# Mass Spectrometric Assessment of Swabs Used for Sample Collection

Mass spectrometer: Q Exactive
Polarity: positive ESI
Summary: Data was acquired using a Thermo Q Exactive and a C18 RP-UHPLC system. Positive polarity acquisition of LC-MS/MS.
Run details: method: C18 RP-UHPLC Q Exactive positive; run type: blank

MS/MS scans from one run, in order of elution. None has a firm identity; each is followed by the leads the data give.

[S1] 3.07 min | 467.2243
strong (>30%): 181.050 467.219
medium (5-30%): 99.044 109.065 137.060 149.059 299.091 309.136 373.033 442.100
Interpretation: Fragments with one fitting formula: 109.065 C7H9O+, 99.044 C5H7O2+.

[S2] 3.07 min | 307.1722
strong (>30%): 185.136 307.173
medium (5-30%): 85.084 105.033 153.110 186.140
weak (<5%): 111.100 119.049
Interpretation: Candidate ion formulas, none certain: C18H27O2S+ (65% of fragment height). Under C18H27O2S+: fragments: 185.136 C11H21S+, 105.033 C7H5O+.

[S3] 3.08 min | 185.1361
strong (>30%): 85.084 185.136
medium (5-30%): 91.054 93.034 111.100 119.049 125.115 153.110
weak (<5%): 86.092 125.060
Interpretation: Mass differences fit CH4O to 153.110, C2H4O2 to 125.115.

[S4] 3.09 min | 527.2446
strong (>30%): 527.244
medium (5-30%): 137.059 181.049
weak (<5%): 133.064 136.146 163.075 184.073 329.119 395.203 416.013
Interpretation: Mass differences fit C5H8O4 to 395.203.

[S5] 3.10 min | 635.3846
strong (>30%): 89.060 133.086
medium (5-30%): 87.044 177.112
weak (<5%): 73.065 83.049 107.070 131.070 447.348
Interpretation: [M+H]+ of C28H58O15; best candidate, uncertain: HO-PEG14-OH, OCCOCCOCCOCCOCCOCCOCCOCCOCCOCCOCCOCCOCCOCCO.
Candidates for C28H58O15 [M+H]+, with the chance of each: HO-PEG14-OH, OCCOCCOCCOCCOCCOCCOCCOCCOCCOCCOCCOCCOCCOCCO 0.51; none of these 0.49
Fragment ions: 87.044 C4H7O2+; 89.060 C4H9O2+; 131.070 C6H11O3+; 133.086 C6H13O3+; 177.112 C8H17O4+

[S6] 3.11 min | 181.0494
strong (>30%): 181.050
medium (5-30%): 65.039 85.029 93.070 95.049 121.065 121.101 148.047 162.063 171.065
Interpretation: [M+H-H2O]+ of C9H10O5; best candidate, uncertain: Syringic acid, COc1cc(C(=O)O)cc(OC)c1O. Class: Benzene and substituted derivatives.
Candidates for C9H10O5 [M+H-H2O]+, with the chance of each: Syringic acid, COc1cc(C(=O)O)cc(OC)c1O 0.70; none of these 0.30
Fragment ions: 65.039 C5H5+; 85.029 C4H5O2+; 93.070 C7H9+; 95.049 C6H7O+; 181.050 C9H9O4+ precursor

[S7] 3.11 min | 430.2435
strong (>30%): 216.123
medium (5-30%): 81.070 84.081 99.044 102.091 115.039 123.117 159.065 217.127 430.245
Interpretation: Likely COC(=O)CCC(=O)OCCN1C(C)(C)CC(OC(=O)CCC(=O)OC)CC1(C)C (C21H35NO8, [M+H]+).
Candidates for C21H35NO8 [M+H]+, with the chance of each: COC(=O)CCC(=O)OCCN1C(C)(C)CC(OC(=O)CCC(=O)OC)CC1(C)C 0.77; none of these 0.23
Fragment ions: 81.070 C6H9+; 84.081 C5H10N+ tetrahydropyridinium (piperidine type); 99.044 C5H7O2+; 102.091 C5H12NO+; 115.039 C5H7O3+ from *C(=O)CCC(=O)OC; 123.117 C9H15+; 159.065 C7H11O4+ from *CCOC(=O)CCC(=O)OC; 216.123 C10H18NO4+; 430.245 C21H36NO8+ precursor

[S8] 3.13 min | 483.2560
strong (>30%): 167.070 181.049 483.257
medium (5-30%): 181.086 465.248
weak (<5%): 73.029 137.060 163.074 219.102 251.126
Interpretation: Ion formula probably C23H40NaO9+. The call may need more than this one scan.
Fragment ions: 73.029 C3H5O2+; 137.060 C8H9O2+; 167.070 C9H11O3+; 181.049 C9H9O4+; 181.086 C10H13O3+; 219.102 C13H15O3+; 251.126 C12H20NaO4+; 465.248 C23H38NaO8+; 483.257 C23H40NaO9+ precursor
